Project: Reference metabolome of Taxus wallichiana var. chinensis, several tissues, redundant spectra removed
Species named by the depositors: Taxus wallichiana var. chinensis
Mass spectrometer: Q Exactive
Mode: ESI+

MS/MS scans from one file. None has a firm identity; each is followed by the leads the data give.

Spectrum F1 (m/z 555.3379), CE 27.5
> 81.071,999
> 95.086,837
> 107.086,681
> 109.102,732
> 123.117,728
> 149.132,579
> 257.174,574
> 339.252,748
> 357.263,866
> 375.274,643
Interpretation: Mass differences fit C6H12O6 to 375.274. By mass alone: 149.132 C11H17+, 123.117 C9H15+, 109.102 C8H13+, 107.086 C8H11+, 95.086 C7H11+.

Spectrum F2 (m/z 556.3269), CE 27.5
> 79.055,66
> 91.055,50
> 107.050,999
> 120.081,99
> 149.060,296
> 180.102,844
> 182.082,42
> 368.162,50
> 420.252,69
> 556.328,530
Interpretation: Ion C32H46NO7+, likely [M+H]+ of C32H45NO7; structure open.
Peak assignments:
  79.055 C6H7+
  91.055 C7H7+
  107.050 C7H7O+
  120.081 C8H10N+
  149.060 C9H9O2+
  180.102 C10H14NO2+
  182.082 C9H12NO3+
  556.328 C32H46NO7+ precursor

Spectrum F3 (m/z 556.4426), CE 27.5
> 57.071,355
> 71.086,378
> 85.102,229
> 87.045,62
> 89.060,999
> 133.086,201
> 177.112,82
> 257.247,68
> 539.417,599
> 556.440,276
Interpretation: Likely Octaethylene glycol monododecyl ether, CCCCCCCCCCCCOCCOCCOCCOCCOCCOCCOCCOCCO or a close isomer (C28H58O9, [M+NH4]+). Likely class: Organooxygen compounds.
Peak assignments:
  57.071 C4H9+
  71.086 C5H11+
  85.102 C6H13+
  87.045 C4H7O2+
  89.060 C4H9O2+
  133.086 C6H13O3+
  177.112 C8H17O4+
  257.247 C16H33O2+
  539.417 C28H59O9+
  556.440 C28H62NO9+ precursor
Candidates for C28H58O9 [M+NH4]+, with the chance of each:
  Octaethylene glycol monododecyl ether, CCCCCCCCCCCCOCCOCCOCCOCCOCCOCCOCCOCCO, p=72%
  not listed, p=28%

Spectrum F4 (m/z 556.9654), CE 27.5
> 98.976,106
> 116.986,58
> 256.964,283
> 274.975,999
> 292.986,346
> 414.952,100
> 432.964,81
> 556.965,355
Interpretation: Reads as inorganic or metal-containing ion.

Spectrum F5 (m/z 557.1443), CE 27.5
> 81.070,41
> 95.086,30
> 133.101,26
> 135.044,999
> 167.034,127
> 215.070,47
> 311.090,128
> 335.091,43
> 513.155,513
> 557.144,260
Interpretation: Best ion formula, uncertain: C31H25O10+.
Peak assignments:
  81.070 C6H9+
  135.044 C8H7O2+
  167.034 C8H7O4+
  215.070 C13H11O3+
  335.091 C20H15O5+
  513.155 C30H25O8+
  557.144 C31H25O10+ precursor

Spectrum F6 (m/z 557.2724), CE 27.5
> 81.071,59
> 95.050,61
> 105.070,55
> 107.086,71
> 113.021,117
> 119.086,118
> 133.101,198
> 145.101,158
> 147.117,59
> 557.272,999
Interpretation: Best ion formula, uncertain: C29H42NaO9+.
Peak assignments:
  81.071 C6H9+
  95.050 C6H7O+
  105.070 C8H9+
  107.086 C8H11+
  113.021 C3H6NaO3+
  119.086 C9H11+
  133.101 C10H13+
  145.101 C11H13+
  147.117 C11H15+
  557.272 C29H42NaO9+ precursor

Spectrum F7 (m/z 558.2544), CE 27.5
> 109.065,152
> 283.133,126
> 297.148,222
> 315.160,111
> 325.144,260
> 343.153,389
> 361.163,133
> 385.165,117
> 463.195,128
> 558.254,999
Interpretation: Best ion formula, uncertain: C26H40NO12+.
Peak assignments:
  109.065 C7H9O+
  283.133 C18H19O3+
  297.148 C19H21O3+
  558.254 C26H40NO12+ precursor

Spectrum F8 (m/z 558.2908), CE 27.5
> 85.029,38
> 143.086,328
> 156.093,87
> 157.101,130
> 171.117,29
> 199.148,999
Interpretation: Formula candidates: C27H44NO11+ (score 0.85, explains 93%); C40H36N3+ (score 0.09, explains 93%). If C27H44NO11+: assigned ions: 199.148 C15H19+, 157.101 C12H13+, 143.086 C11H11+.

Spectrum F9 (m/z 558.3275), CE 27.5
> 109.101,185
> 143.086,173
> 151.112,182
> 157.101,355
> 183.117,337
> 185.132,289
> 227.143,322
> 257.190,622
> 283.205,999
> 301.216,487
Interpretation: Best ion formula, uncertain: C28H48NO10+.
Peak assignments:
  109.101 C8H13+
  143.086 C11H11+
  151.112 C10H15O+
  157.101 C12H13+
  183.117 C14H15+
  185.132 C14H17+
  227.143 C16H19O+
  257.190 C18H25O+
  283.205 C20H27O+
  301.216 C20H29O2+

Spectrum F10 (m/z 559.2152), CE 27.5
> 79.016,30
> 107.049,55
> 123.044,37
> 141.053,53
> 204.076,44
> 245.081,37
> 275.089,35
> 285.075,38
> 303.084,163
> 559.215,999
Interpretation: Ion C27H36NaO11+, likely [M+Na]+ of C27H36O11; structure open.
Peak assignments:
  79.016 C3H4NaO+
  107.049 C7H7O+
  123.044 C7H7O2+
  141.053 C5H10NaO3+
  204.076 C10H13NaO3+•
  245.081 C14H13O4+
  275.089 C13H16NaO5+
  303.084 C14H16NaO6+
  559.215 C27H36NaO11+ precursor

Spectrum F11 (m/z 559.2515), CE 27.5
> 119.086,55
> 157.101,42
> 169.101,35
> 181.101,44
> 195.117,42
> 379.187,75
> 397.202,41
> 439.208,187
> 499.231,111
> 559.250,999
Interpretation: Ion C28H40NaO10+, likely [M+Na]+ of C28H40O10; structure open.
Peak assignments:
  119.086 C9H11+
  157.101 C12H13+
  169.101 C13H13+
  181.101 C14H13+
  195.117 C15H15+
  397.202 C24H29O5+
  499.231 C26H36NaO8+
  559.250 C28H40NaO10+ precursor
Candidates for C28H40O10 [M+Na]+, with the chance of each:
  C=C1C(O)CC(OC(C)=O)C2(C)C1CC1C(O)C(OC(C)=O)C(C)=C(C(OC(C)=O)C2OC(C)=O)C1(C)C, p=6%
  2alpha,7beta-dihydroxytaxusin, C=C1C(OC(C)=O)CC(O)C2(C)C(OC(C)=O)C(OC(C)=O)C3=C(C)C(OC(C)=O)CC(C(O)C12)C3(C)C, p=6%
  not listed, p=88%

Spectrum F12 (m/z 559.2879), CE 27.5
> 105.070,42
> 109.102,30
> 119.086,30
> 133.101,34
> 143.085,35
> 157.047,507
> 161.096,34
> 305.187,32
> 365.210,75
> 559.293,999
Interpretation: By mass alone: 161.096 C11H13O+, 143.085 C11H11+, 133.101 C10H13+, 119.086 C9H11+, 109.102 C8H13+, 105.070 C8H9+. Formula candidates: C29H44NaO9+ (score 0.30, explains 84%).

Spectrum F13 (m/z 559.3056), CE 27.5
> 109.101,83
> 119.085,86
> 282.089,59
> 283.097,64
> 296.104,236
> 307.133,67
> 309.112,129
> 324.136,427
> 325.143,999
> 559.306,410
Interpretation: Formula candidates: C35H43O6+ (score 0.76, explains 87%). If C35H43O6+: assigned ions: 325.143 C20H21O4+, 309.112 C19H17O4+, 307.133 C20H19O3+, 283.097 C17H15O4+, 119.085 C9H11+, 109.101 C8H13+.

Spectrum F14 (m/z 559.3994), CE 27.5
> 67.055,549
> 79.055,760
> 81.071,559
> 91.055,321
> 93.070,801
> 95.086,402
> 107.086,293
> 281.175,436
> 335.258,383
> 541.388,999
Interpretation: Best ion formula, uncertain: C34H55O6+.
Peak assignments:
  67.055 C5H7+
  79.055 C6H7+
  81.071 C6H9+
  91.055 C7H7+
  93.070 C7H9+
  95.086 C7H11+
  107.086 C8H11+
  281.175 C16H25O4+
  335.258 C21H35O3+
  541.388 C34H53O5+

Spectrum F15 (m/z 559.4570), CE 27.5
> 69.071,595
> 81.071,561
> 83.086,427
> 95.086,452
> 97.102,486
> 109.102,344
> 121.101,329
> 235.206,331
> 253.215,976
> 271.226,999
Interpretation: By mass alone: 121.101 C9H13+, 109.102 C8H13+, 97.102 C7H13+, 95.086 C7H11+.

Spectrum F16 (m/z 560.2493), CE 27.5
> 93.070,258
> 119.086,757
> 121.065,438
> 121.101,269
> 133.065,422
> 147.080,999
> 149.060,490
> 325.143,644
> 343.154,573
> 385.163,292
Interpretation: Best ion formula, uncertain: C29H38NO10+.
Peak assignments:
  93.070 C7H9+
  119.086 C9H11+
  121.065 C8H9O+
  121.101 C9H13+
  133.065 C9H9O+
  147.080 C10H11O+
  149.060 C9H9O2+
  325.143 C20H21O4+
  343.154 C20H23O5+
Candidates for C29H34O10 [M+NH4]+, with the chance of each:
  10-deacetyl-13-oxobaccatin III, CC(=O)OC12COC1CC(O)C1(C)C(=O)C(O)C3=C(C)C(=O)CC(O)(C(OC(=O)c4ccccc4)C21)C3(C)C, p=9%
  10-Dehydrobaccatin V, CC(=O)OC12COC1CC(O)C1(C)C(=O)C(=O)C3=C(C)C(O)CC(O)(C(OC(=O)c4ccccc4)C21)C3(C)C, p=9%
  Wallifoliol, CC(=O)OC12COC1CC(O)C1(C)C2C(OC(=O)c2ccccc2)C23CC(O)C(C)=C2C1(O)C(=O)OC3(C)C, p=6%
  not listed, p=76%

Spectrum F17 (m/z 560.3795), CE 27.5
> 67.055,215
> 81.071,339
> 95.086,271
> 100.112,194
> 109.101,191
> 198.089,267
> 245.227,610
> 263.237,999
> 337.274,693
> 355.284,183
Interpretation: Formula candidates: C29H54NO9+ (score 0.81, explains 70%). If C29H54NO9+: fragment formulas: 355.284 C21H39O4+, 337.274 C21H37O3+, 263.237 C18H31O+, 245.227 C18H29+, 109.101 C8H13+, 100.112 C6H14N+, 95.086 C7H11+, 81.071 C6H9+, 67.055 C5H7+.

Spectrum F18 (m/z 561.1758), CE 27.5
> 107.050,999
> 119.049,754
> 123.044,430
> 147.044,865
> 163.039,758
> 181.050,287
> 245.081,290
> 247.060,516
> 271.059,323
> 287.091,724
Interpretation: Ion C31H29O10+, likely [M+H]+ of C31H28O10; structure open.
Peak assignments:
  107.050 C7H7O+
  119.049 C8H7O+
  123.044 C7H7O2+
  147.044 C9H7O2+
  163.039 C9H7O3+
  181.050 C9H9O4+
  245.081 C14H13O4+
  247.060 C13H11O5+
  287.091 C16H15O5+

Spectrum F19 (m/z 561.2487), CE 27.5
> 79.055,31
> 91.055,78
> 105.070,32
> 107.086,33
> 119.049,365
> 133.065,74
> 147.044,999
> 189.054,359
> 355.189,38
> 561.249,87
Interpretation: Best ion formula, uncertain: C33H37O8+.
Peak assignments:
  91.055 C7H7+
  119.049 C8H7O+
  133.065 C9H9O+
  147.044 C9H7O2+
  189.054 C11H9O3+
  561.249 C33H37O8+ precursor

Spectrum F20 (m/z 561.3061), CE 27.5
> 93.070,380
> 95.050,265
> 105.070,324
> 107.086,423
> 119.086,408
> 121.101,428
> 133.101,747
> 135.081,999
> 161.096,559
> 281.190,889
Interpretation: Ion C31H45O9+, likely [M+H]+ of C31H44O9; structure open.
Peak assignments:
  93.070 C7H9+
  95.050 C6H7O+
  105.070 C8H9+
  107.086 C8H11+
  119.086 C9H11+
  121.101 C9H13+
  133.101 C10H13+
  135.081 C9H11O+
  161.096 C11H13O+
  281.190 C20H25O+

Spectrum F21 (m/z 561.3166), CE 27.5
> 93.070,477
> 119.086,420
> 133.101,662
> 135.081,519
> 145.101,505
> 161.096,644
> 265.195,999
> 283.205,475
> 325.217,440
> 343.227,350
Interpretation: Best ion formula, uncertain: C30H45N2O8+.
Peak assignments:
  93.070 C7H9+
  119.086 C9H11+
  133.101 C10H13+
  135.081 C9H11O+
  145.101 C11H13+
  161.096 C11H13O+
  265.195 C20H25+
  283.205 C20H27O+
  325.217 C22H29O2+
  343.227 C22H31O3+
Candidates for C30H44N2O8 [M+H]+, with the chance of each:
  Macbecin II, COC1CC(C)C(OC)c2cc(O)cc(c2O)N=C(O)C(C)=CC=CC(C)C(OC(N)=O)C(C)=CC(C)C1OC, p=38%
  not listed, p=62%

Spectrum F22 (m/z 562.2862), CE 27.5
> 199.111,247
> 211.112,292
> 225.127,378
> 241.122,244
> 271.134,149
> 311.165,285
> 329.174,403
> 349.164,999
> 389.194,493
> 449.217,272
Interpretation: Best ion formula, uncertain: C26H44NO12+. Some main peaks are unassigned, so the spectrum may be mixed.

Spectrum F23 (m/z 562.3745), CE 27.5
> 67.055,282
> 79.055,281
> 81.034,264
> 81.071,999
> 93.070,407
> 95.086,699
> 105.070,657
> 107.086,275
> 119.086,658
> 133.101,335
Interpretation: Best ion formula, uncertain: C32H52NO7+.
Peak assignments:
  67.055 C5H7+
  79.055 C6H7+
  81.034 C5H5O+
  81.071 C6H9+
  93.070 C7H9+
  95.086 C7H11+
  105.070 C8H9+
  107.086 C8H11+
  119.086 C9H11+
  133.101 C10H13+

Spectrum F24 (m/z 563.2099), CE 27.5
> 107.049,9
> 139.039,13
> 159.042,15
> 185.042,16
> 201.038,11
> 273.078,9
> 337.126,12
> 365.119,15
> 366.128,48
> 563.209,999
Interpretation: Best ion formula, uncertain: C26H36NaO12+.
Peak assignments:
  107.049 C7H7O+
  139.039 C7H7O3+
  159.042 C8H8NaO2+
  185.042 C6H10NaO5+
  201.038 C6H10NaO6+
  337.126 C15H22NaO7+
  366.128 C16H23NaO8+•
  563.209 C26H36NaO12+ precursor

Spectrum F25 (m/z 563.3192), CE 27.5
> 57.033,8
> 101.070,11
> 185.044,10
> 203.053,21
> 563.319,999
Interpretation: Ion C29H48NaO9+, likely [M+Na]+ of C29H48O9; structure open.
Peak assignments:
  57.033 C3H5O+
  203.053 C6H12NaO6+
  563.319 C29H48NaO9+ precursor

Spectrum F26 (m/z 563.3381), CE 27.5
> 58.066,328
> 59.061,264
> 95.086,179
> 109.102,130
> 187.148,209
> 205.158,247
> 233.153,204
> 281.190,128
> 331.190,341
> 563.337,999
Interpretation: By mass alone: 95.086 C7H11+.

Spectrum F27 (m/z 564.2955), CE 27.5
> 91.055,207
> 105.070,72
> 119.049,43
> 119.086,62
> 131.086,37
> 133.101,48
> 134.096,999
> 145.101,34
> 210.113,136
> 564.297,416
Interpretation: Best ion formula, uncertain: C33H42NO7+.
Peak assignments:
  91.055 C7H7+
  105.070 C8H9+
  119.049 C8H7O+
  119.086 C9H11+
  133.101 C10H13+
  134.096 C9H12N+
  210.113 C11H16NO3+
  564.297 C33H42NO7+ precursor

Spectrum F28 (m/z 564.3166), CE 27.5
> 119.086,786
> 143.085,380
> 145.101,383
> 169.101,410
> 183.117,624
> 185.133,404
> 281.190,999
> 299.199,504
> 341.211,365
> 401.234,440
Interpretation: Best ion formula, uncertain: C30H46NO9+.
Peak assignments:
  119.086 C9H11+
  143.085 C11H11+
  145.101 C11H13+
  169.101 C13H13+
  183.117 C14H15+
  185.133 C14H17+
  281.190 C20H25O+
  341.211 C22H29O3+
  401.234 C27H31NO2+•

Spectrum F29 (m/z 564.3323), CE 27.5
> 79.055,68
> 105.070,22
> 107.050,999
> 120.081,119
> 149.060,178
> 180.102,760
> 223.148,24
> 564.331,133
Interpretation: Formula candidates: C34H46NO6+ (score 0.85, explains 91%). If C34H46NO6+: fragment formulas: 180.102 C10H14NO2+, 149.060 C9H9O2+, 120.081 C8H10N+, 107.050 C7H7O+, 79.055 C6H7+.

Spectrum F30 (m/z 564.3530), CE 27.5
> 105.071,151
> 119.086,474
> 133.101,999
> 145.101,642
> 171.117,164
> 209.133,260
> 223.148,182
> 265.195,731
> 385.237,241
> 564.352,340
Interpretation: [M+NH4]+ of C31H46O8; a weak lead is C=C1C(OC(C)=O)CCC2(C)CC(OC(C)=O)C3=C(C)CC(OC(=O)C(C)CC)C(C(OC(C)=O)C12)C3(C)C or something close to it. Likely class: Prenol lipids.
Peak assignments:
  105.071 C8H9+
  119.086 C9H11+
  133.101 C10H13+
  145.101 C11H13+
  171.117 C13H15+
  209.133 C16H17+
  223.148 C17H19+
  265.195 C20H25+
  385.237 C24H33O4+
  564.352 C31H50NO8+ precursor
Candidates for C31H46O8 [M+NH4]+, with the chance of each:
  C=C1C(OC(C)=O)CCC2(C)CC(OC(C)=O)C3=C(C)CC(OC(=O)C(C)CC)C(C(OC(C)=O)C12)C3(C)C, p=26%
  C=C1C(OC(C)=O)CCC2(C)CC(OC(C)=O)C3=C(C)CC(OC(=O)CCCC)C(C(OC(C)=O)C12)C3(C)C, p=5%
  not listed, p=69%
